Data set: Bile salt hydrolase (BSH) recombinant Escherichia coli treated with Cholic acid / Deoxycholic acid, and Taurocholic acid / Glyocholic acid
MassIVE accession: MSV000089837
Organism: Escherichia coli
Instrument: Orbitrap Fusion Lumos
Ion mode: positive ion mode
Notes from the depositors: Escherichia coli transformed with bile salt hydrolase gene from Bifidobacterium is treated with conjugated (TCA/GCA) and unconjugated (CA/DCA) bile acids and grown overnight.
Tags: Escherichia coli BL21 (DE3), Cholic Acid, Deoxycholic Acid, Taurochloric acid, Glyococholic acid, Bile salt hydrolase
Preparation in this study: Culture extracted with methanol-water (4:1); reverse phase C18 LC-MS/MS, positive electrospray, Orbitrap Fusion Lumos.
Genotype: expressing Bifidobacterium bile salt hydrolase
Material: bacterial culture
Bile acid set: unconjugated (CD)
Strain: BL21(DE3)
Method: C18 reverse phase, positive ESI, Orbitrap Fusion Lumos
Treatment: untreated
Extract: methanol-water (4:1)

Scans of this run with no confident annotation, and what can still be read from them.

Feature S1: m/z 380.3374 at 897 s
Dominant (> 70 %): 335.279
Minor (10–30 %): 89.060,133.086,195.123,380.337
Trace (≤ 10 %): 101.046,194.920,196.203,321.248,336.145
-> [M+NH4]+ of C20H42O5; probably 3,6,9,12-Tetraoxatetracosan-1-ol, CCCCCCCCCCCCOCCOCCOCCOCCO or a near isomer. Likely class: Organooxygen compounds. Confidence 0.75.
Peak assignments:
195.123 C8H19O5+
335.279 C18H39O5+ (C2H7N lost)
380.337 precursor
Ranked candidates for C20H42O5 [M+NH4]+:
3,6,9,12-Tetraoxatetracosan-1-ol, CCCCCCCCCCCCOCCOCCOCCOCCO 0.75
not listed 0.25

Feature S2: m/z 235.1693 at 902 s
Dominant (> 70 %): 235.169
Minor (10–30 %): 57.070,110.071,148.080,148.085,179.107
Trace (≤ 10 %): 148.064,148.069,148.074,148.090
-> Mass differences fit C4H8 to 179.107. By mass alone: 57.070 C4H9+.

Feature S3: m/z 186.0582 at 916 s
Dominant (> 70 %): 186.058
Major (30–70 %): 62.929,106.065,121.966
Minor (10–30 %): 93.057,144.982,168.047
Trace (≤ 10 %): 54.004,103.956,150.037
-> Reads as metal adduct ion. Confidence 0.51.
